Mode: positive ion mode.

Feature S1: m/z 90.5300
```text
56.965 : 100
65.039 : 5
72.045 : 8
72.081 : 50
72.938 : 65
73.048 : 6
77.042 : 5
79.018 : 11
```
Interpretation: No formula scored well. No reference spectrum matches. tR 52 s.

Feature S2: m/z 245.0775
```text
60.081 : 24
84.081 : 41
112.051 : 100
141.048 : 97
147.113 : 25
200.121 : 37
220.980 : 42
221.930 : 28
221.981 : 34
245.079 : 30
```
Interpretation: Low-mass fragments fit 84.081 C5H10N+, 60.081 C3H10N+. Often a marker: 84.081 (lysine or pipecolate immonium); isomers are possible. No formula scored well. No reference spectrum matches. tR 72 s.

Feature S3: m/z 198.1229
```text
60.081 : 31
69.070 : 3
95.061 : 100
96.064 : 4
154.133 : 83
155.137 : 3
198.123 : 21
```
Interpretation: Likely Hercynine, C[N+](C)(C)C(Cc1cnc[nH]1)C(=O)[O-] (C9H15N3O2, [M+H]+). Likely class: Carboxylic acids and derivatives. Estimated probability 0.70. tR 79 s.
Chance of each structure for C9H15N3O2 [M+H]+: 0.70 Hercynine, C[N+](C)(C)C(Cc1cnc[nH]1)C(=O)[O-]; 0.30 not listed
Annotated peaks: m/z 60.081 C3H10N+ protonated trimethylamine; m/z 95.061 C5H7N2+ (loss of C4H9NO2); m/z 154.133 C8H16N3+ (loss of CO2); m/z 198.123 C9H16N3O2+ precursor

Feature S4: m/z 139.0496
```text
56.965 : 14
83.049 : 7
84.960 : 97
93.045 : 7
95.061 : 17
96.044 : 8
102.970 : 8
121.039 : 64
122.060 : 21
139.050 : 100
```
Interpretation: Composition C6H7N2O2+; not identified further. tR 79 s.

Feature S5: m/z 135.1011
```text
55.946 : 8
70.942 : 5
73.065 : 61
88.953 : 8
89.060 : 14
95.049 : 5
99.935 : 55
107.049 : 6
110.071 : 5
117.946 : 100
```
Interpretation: Composition C6H15O3+; not identified further. Some main peaks are unassigned, so the spectrum may be mixed. tR 74 s.

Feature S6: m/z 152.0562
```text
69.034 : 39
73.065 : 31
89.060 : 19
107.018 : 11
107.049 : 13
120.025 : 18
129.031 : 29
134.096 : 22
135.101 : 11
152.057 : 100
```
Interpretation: Tentative composition C5H6N5O+. tR 86 s.

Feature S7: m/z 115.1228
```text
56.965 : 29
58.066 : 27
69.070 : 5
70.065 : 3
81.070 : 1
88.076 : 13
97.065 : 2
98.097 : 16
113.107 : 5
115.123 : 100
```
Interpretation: Composition C6H15N2+; not identified further. Estimated probability 1.00. tR 64 s.
Annotated peaks: m/z 58.066 C3H8N+ (loss of C3H7N); m/z 69.070 C5H9+ (loss of CH6N2); m/z 70.065 C4H8N+ (loss of C2H7N); m/z 98.097 C6H12N+ (loss of NH3); m/z 115.123 C6H15N2+ precursor

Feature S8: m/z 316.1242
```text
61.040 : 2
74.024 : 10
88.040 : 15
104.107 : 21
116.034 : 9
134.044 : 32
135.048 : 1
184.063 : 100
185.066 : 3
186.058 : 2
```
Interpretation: Low-mass fragments fit 116.034 C4H6NO3+, 104.107 C5H14NO+, 88.040 C3H6NO2+, 74.024 C2H4NO2+. Often a marker: 104.107 (choline); isomers are possible. No formula scored well. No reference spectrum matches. tR 90 s.

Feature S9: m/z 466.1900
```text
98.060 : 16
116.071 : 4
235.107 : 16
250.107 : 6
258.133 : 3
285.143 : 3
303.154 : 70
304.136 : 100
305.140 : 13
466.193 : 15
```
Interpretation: Tentative composition C19H32NO12+. tR 91 s.

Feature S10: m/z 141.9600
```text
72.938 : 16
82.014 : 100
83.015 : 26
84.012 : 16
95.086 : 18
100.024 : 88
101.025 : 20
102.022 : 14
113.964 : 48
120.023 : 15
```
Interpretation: No formula scored well. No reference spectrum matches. tR 62 s.

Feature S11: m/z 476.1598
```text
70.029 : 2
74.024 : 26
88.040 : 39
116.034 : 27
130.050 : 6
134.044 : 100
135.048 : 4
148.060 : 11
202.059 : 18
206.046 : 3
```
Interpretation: Low-mass fragments fit 130.050 C5H8NO3+, 116.034 C4H6NO3+, 88.040 C3H6NO2+, 74.024 C2H4NO2+. Formula candidates: C24H27N3NaO4S+ (score 0.11, explains 98%). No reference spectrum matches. tR 88 s.

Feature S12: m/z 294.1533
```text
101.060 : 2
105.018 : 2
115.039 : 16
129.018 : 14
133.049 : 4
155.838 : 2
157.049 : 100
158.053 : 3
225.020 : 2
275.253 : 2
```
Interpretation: Likely Triethyl citrate, CCOC(=O)CC(O)(CC(=O)OCC)C(=O)OCC (C12H20O7, [M+NH4]+). Likely class: Carboxylic acids and derivatives. Estimated probability 0.87. tR 60 s.
Chance of each structure for C12H20O7 [M+NH4]+: 0.87 Triethyl citrate, CCOC(=O)CC(O)(CC(=O)OCC)C(=O)OCC; 0.13 not listed
Annotated peaks: m/z 115.039 C5H7O3+ (loss of C7H17NO4); m/z 129.018 C5H5O4+ (loss of C7H19NO3); m/z 133.049 C5H9O4+ (loss of C7H15NO3); m/z 157.049 C7H9O4+ (loss of C5H15NO3)

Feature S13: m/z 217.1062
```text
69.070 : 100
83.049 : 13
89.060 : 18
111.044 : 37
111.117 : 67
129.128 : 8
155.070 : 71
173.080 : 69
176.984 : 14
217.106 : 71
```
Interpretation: C10H17O5+; most likely C10H16O5 as [M+H]+. No structure assigned. Estimated probability 0.88. tR 57 s.
Chance of each structure: 0.30 Lactone G (AA-DEG), O=C1CCCCC(=O)OCCOCCO1 as [M+H]+; 0.10 bis(2-hydroxyethyl) hexanedioate, O=C(CCCCC(=O)OCCO)OCCO as [M+H-H2O]+; 0.03 6-[2-(2-hydroxyethoxy)ethoxy]-6-oxohexanoic acid, O=C(O)CCCCC(=O)OCCOCCO as [M+H-H2O]+; 0.57 not listed
Annotated peaks: m/z 69.070 C5H9+ (loss of C5H8O5); m/z 83.049 C5H7O+ (loss of C5H10O4); m/z 89.060 C4H9O2+ (loss of C6H8O3); m/z 111.044 C6H7O2+ (loss of C4H10O3); m/z 111.117 C8H15+ (loss of C2H2O5); m/z 129.128 C8H17O+ (loss of C2O4); m/z 155.070 C8H11O3+ (loss of C2H6O2); m/z 173.080 C8H13O4+ (loss of C2H4O); m/z 217.106 C10H17O5+ precursor

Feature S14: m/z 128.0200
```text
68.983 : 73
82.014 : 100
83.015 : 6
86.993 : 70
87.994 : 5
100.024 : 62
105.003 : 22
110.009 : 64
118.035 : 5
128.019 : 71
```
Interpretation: Likely magnesium adduct ion: MgC3H6NO3+. Estimated probability 0.56. tR 66 s.

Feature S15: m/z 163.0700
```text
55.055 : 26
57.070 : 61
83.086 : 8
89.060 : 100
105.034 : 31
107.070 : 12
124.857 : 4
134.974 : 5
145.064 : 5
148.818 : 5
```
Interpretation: Low-mass fragments fit 107.070 C4H11O3+, 89.060 C4H9O2+. Often a marker: 89.060 (polyethylene glycol unit); isomers are possible. No formula scored well. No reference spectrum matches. tR 51 s.

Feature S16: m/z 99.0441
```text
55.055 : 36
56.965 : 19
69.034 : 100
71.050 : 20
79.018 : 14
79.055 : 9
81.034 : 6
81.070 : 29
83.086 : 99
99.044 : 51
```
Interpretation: Composition C5H7O2+; not identified further. Possibly formed in the source. tR 91 s.

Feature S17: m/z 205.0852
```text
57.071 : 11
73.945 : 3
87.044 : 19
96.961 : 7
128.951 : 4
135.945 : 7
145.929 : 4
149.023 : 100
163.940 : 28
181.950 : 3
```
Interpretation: Tentative composition C12H13O3+. A better scan would help confirm this. Estimated probability 0.76. tR 56 s.
Chance of each structure for C12H14O4 [M+H-H2O]+: 0.20 Monobutyl phthalate, CCCCOC(=O)c1ccccc1C(=O)O; 0.03 Diethyl phthalate, CCOC(=O)c1ccccc1C(=O)OCC; 0.77 not listed
Annotated peaks: m/z 57.071 C4H9+ (loss of C8H4O3); m/z 87.044 C4H7O2+ (loss of C8H6O); m/z 149.023 C8H5O3+ (loss of C4H8)

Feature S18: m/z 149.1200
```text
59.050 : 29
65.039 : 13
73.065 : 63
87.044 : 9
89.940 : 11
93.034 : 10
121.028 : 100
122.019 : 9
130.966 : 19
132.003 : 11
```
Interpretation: No formula scored well. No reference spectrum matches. tR 53 s.

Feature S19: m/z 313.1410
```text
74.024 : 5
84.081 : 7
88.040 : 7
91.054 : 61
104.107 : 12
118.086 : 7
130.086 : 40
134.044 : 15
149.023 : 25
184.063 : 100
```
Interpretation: Composition C19H21O4+; not identified further. A better scan would help confirm this. Some main peaks are unassigned, so the spectrum may be mixed. tR 87 s.

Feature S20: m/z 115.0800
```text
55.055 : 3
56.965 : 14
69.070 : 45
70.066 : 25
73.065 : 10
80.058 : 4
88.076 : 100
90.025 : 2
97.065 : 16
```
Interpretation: No formula scored well. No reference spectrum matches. tR 52 s.

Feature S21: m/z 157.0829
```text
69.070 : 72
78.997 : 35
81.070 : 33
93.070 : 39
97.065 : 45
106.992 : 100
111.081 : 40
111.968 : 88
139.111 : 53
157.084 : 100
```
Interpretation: Tentative composition C6H14NaO3+. A better scan would help confirm this. Some main peaks are unassigned, so the spectrum may be mixed. tR 56 s.

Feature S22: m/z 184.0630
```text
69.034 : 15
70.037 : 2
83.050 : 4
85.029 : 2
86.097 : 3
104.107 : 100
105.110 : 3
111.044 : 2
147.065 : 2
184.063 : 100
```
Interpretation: Tentative composition C5H14NO4S+. Likely class: Organic sulfuric acids and derivatives. Estimated probability 0.83. tR 87 s.
Annotated peaks: m/z 69.034 C4H5O+ (loss of CH9NO3S); m/z 83.050 C5H7O+ (loss of H7NO3S); m/z 104.107 C5H14NO+ (loss of SO3); m/z 184.063 C5H14NO4S+ precursor

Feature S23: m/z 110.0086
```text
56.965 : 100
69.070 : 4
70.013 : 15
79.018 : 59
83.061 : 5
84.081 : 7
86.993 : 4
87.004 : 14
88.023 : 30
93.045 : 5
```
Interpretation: No formula scored well. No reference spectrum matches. tR 71 s.

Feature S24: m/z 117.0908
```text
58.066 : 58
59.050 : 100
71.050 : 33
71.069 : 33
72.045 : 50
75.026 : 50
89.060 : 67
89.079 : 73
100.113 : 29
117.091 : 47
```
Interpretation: Tentative composition C6H13O2+. Some main peaks are unassigned, so the spectrum may be mixed. tR 56 s.

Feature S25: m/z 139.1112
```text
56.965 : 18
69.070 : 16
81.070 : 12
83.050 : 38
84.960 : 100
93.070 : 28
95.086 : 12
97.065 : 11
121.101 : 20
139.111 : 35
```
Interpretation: Composition C9H15O+; not identified further. Estimated probability 1.00. tR 57 s.
Chance of each structure for C9H14O [M+H]+: 0.08 Trans,cis-2,6-Nonadienal, CCC=CCCC=CC=O; 0.05 7-methyloct-6-en-1-yn-3-ol, C#CC(O)CCC=C(C)C; 0.05 CC(C)C1C=CC(=O)CC1; 0.82 not listed
Annotated peaks: m/z 69.070 C5H9+ (loss of C4H6O); m/z 81.070 C6H9+ (loss of C3H6O); m/z 83.050 C5H7O+ (loss of C4H8); m/z 93.070 C7H9+ (loss of C2H6O); m/z 95.086 C7H11+ (loss of C2H4O); m/z 97.065 C6H9O+ (loss of C3H6); m/z 121.101 C9H13+ (loss of H2O); m/z 139.111 C9H15O+ precursor

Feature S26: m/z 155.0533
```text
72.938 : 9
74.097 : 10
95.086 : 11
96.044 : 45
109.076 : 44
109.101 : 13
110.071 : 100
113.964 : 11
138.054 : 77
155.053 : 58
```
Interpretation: Tentative composition C3H8N4NaO2+. Another ion of the same compound would help confirm this. Some main peaks are unassigned, so the spectrum may be mixed. tR 90 s.

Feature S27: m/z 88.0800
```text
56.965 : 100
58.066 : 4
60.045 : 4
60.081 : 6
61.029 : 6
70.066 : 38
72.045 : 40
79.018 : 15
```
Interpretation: No formula scored well. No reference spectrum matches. tR 57 s.

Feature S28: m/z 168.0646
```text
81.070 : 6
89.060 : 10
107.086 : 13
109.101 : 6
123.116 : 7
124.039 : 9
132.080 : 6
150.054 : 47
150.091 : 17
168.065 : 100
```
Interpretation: Tentative composition C8H10NO3+. Estimated probability 0.78. tR 88 s.
Annotated peaks: m/z 81.070 C6H9+ (loss of C2HNO3); m/z 124.039 C6H6NO2+ (loss of C2H4O); m/z 150.054 C8H8NO2+ (loss of H2O); m/z 168.065 C8H10NO3+ precursor

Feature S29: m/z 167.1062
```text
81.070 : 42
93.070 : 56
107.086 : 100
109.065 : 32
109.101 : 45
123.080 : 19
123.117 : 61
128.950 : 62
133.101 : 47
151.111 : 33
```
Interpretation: C10H15O2+; most likely C10H14O2 as [M+H]+. No structure assigned. Estimated probability 0.75. tR 59 s.
Chance of each structure for C10H14O2 [M+H]+: 0.07 Nepetalactone, CC1=COC(=O)C2C(C)CCC12; 0.04 Wine lactone, CC1=CC2OC(=O)C(C)C2CC1; 0.89 not listed
Annotated peaks: m/z 81.070 C6H9+ (loss of C4H6O2); m/z 93.070 C7H9+ (loss of C3H6O2); m/z 107.086 C8H11+ (loss of C2H4O2); m/z 109.065 C7H9O+ (loss of C3H6O); m/z 109.101 C8H13+ (loss of C2H2O2); m/z 123.080 C8H11O+ (loss of C2H4O); m/z 123.117 C9H15+ (loss of CO2)

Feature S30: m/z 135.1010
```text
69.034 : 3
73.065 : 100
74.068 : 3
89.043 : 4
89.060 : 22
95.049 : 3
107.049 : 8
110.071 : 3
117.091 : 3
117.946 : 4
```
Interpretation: Likely 2-(2-Ethoxyethoxy)ethanol, CCOCCOCCO (C6H14O3, [M+H]+). Likely class: Organooxygen compounds. A better scan would help confirm this. Estimated probability 0.74. tR 84 s.
Chance of each structure for C6H14O3 [M+H]+: 0.74 2-(2-Ethoxyethoxy)ethanol, CCOCCOCCO; 0.26 not listed
Annotated peaks: m/z 73.065 C4H9O+ (loss of C2H6O2); m/z 89.060 C4H9O2+ (loss of C2H6O)

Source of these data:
Listed for the study as a whole: Bacteria, Fungi
Mass spectrometer: Q Exactive Plus
Preparation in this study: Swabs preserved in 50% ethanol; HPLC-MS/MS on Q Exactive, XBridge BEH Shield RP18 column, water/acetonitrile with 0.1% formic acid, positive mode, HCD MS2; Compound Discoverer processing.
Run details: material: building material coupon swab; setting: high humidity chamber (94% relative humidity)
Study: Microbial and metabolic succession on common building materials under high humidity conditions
Tags: metabolomics, built environment
